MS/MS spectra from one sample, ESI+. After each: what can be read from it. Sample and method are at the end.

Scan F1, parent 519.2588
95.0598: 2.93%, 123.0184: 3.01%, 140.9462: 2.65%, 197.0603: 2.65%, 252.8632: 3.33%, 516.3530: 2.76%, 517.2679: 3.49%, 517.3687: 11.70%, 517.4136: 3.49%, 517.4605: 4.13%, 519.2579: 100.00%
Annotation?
Tentative composition C27H34F3N4O3+. This scan alone may not settle the call. Observed at 451 s.

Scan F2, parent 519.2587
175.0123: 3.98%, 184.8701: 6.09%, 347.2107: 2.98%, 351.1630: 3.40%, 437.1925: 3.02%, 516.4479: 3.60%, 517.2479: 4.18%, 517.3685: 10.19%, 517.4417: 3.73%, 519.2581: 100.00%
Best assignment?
Tentative composition C27H34F3N4O3+. Observed at 455 s.

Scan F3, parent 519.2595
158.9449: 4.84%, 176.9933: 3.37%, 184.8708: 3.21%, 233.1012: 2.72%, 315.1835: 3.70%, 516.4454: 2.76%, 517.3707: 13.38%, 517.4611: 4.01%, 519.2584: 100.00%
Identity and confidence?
Tentative composition C27H34F3N4O3+. This scan alone may not settle the call. Observed at 456 s.

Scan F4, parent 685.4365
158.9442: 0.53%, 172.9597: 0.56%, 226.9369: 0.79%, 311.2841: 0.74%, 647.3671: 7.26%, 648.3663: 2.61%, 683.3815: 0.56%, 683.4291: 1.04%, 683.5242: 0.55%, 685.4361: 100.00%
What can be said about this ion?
Tentative composition C42H63NaO4P+. Another ion of the same compound would help confirm this. Observed at 465 s.

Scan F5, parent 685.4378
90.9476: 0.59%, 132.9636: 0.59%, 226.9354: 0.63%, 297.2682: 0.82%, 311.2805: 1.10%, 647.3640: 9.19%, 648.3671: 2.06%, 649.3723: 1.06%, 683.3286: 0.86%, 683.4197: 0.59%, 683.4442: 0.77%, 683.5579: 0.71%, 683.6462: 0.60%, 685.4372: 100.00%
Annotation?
Tentative composition C42H63NaO4P+. Another ion of the same compound would help confirm this. Observed at 467 s.

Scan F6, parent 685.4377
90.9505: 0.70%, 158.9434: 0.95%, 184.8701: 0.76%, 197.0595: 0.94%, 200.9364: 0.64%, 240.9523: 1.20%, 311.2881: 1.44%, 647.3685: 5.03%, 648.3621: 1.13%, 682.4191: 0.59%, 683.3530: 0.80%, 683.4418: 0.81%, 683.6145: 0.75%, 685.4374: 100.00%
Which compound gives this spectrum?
Tentative composition C42H63NaO4P+. Another ion of the same compound would help confirm this. Observed at 468 s.

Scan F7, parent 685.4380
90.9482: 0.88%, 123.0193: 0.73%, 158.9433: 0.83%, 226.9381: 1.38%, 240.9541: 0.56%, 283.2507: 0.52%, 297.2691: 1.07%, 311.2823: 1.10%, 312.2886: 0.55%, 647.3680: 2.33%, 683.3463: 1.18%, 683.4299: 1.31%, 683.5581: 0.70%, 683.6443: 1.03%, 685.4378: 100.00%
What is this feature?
Composition C42H63NaO4P+; not identified further. Another ion of the same compound would help confirm this. Observed at 470 s.

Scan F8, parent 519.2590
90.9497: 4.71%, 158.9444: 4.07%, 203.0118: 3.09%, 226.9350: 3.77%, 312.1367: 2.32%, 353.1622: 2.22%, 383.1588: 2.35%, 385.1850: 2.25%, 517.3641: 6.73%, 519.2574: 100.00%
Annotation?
Tentative composition C27H34F3N4O3+. This scan alone may not settle the call. Observed at 489 s.

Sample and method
Study organism: Skin microbe isolates
Acquired on: impact HD
Run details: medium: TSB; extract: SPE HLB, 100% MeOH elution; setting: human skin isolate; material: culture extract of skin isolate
Project: Human Skin Microbiome Isolates
